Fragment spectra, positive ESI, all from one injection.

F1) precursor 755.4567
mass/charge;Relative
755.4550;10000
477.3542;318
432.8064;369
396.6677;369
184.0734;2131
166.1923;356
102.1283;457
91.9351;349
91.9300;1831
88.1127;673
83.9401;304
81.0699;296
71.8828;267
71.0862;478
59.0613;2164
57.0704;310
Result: Fragments with one fitting formula: 102.1283 C6H16N+, 88.1127 C5H14N+, 81.0699 C6H9+, 71.0862 C5H11+, 59.0613 C2H7N2+, 57.0704 C4H9+. No confident formula. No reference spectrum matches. RT = 7.2 min

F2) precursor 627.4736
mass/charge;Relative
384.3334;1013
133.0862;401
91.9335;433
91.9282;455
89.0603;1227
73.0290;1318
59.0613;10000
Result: Fragments with one fitting formula: 89.0603 C4H9O2+, 73.0290 C3H5O2+, 59.0613 C2H7N2+. Ranked ion formulas (unconfirmed): C38H63N2O5+ (71% of fragment height). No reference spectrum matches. RT = 7.6 min

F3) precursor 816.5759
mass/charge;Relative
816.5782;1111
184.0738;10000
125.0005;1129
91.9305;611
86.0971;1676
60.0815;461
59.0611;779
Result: Best ion formula, uncertain: C44H83NO10P+. RT = 7.9 min.
Annotated peaks: m/z 816.5782 C44H83NO10P+ (precursor) | m/z 125.0005 C2H6O4P+ | m/z 86.0971 C5H12N+ | m/z 60.0815 C3H10N+

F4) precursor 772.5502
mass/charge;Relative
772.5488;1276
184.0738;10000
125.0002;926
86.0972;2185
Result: Likely the lipid PC 34:3;O (C42H78NO9P, [M+H]+). RT = 8.2 min.
Annotated peaks: m/z 772.5488 C42H79NO9P+ (precursor) | m/z 125.0002 C2H6O4P+ | m/z 86.0972 C5H12N+

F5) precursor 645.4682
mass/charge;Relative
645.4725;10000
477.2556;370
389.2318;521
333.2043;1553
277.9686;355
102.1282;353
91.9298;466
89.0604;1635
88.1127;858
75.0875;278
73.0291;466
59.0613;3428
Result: Fragments with one fitting formula: 102.1282 C6H16N+, 89.0604 C4H9O2+, 88.1127 C5H14N+, 73.0291 C3H5O2+, 59.0613 C2H7N2+. Commonly read as 89.0604 (polyethylene glycol unit), though other structures fit. No confident formula. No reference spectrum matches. RT = 9.0 min

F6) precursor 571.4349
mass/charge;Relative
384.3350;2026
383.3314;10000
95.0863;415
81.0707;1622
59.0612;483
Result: Best ion formula, uncertain: C36H59O5+. RT = 9.1 min.
Annotated peaks: m/z 383.3314 C27H43O+ | m/z 95.0863 C7H11+ | m/z 81.0707 C6H9+
Chance of each structure for C36H58O5 [M+H]+: 46% CC(C)CCCC(C)C1CCC2C3C(=O)C=C4CC(OC(=O)CCCCCCCC(=O)O)CCC4(C)C3CCC12C | 54% none of these

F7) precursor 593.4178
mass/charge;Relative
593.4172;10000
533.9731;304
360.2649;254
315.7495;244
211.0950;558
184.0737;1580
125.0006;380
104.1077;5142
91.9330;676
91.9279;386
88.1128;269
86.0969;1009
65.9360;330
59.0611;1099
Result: Fragments with one fitting formula: 104.1077 C5H14NO+, 88.1128 C5H14N+, 86.0969 C5H12N+, 59.0611 C2H7N2+. Commonly read as 104.1077 (choline), though other structures fit. No confident formula. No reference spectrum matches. RT = 9.1 min

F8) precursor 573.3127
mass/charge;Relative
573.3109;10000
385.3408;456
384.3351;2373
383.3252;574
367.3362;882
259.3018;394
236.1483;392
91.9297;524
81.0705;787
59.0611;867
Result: Best ion formula, uncertain: C34H47NaO4P+. This ion alone may not settle the call. RT = 9.2 min

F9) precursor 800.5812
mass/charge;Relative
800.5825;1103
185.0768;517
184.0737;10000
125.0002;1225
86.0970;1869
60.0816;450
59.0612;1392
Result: Best ion formula, uncertain: C44H83NO9P+. RT = 9.3 min.
Annotated peaks: m/z 800.5825 C44H83NO9P+ (precursor) | m/z 125.0002 C2H6O4P+ | m/z 86.0970 C5H12N+ | m/z 60.0816 C3H10N+

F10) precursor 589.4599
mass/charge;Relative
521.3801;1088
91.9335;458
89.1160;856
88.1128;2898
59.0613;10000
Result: Fragments with one fitting formula: 88.1128 C5H14N+, 59.0613 C2H7N2+. No confident formula. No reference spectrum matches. RT = 10.6 min

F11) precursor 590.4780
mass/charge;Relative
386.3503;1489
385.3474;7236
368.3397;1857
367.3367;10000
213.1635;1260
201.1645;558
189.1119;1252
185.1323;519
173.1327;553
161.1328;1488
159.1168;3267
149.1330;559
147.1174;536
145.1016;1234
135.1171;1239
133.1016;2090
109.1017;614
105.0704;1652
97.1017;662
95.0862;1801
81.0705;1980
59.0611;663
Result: Fragments with one fitting formula: 149.1330 C11H17+, 147.1174 C11H15+, 145.1016 C11H13+, 135.1171 C10H15+, 133.1016 C10H13+, 109.1017 C8H13+, 105.0704 C8H9+, 97.1017 C7H13+, 95.0862 C7H11+, 81.0705 C6H9+, 59.0611 C2H7N2+. No confident formula. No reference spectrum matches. RT = 11.8 min

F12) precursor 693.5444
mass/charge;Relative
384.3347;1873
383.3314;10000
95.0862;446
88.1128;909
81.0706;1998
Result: Fragments with one fitting formula: 88.1128 C5H14N+, 81.0706 C6H9+. No confident formula. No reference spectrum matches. RT = 12.4 min

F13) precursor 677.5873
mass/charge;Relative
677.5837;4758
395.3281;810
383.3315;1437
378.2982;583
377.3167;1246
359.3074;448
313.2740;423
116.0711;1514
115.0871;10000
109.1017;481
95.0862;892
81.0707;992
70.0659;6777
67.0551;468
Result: Fragments with one fitting formula: 116.0711 C5H10NO2+, 115.0871 C5H11N2O+, 95.0862 C7H11+, 81.0707 C6H9+, 70.0659 C4H8N+. Commonly read as 70.0659 (proline immonium), though other structures fit. No confident formula. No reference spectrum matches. RT = 12.6 min

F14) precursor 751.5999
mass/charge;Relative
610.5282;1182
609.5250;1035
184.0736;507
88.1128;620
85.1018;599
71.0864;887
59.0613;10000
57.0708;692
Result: Fragments with one fitting formula: 88.1128 C5H14N+, 85.1018 C6H13+, 71.0864 C5H11+, 59.0613 C2H7N2+, 57.0708 C4H9+. No confident formula. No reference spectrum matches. RT = 12.7 min

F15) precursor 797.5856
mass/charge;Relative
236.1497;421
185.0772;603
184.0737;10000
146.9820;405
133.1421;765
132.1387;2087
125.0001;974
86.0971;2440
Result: Best ion formula, uncertain: C44H82N2O8P+. This ion alone may not settle the call. RT = 13.1 min.
Annotated peaks: m/z 236.1497 C10H22NO5+ | m/z 132.1387 C7H18NO+ | m/z 125.0001 C2H6O4P+ | m/z 86.0971 C5H12N+

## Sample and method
Acquired on: Q-Exactive
Preparation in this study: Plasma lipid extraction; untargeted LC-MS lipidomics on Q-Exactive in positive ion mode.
Run type: pooled QC
Title: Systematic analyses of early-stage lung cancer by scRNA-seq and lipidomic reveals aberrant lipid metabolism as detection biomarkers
